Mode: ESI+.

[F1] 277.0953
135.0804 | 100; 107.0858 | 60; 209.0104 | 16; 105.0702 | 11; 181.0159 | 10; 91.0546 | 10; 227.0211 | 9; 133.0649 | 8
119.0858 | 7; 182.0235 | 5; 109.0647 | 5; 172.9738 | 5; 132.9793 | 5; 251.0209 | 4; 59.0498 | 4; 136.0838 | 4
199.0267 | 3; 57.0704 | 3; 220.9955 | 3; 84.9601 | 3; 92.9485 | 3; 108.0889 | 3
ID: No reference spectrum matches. No confident formula. Small ions: 119.0858 C9H11+, 107.0858 C8H11+, 105.0702 C8H9+, 91.0546 C7H7+. Retention 6.3 min.

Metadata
Mass spectrometer: Q Exactive
Sample metadata: method: polar C18, positive mode, Q Exactive; run type: pooled QC
Dataset: Carnitine Blood Plasma Acute and Chronic Stage - Positive Mode
Repository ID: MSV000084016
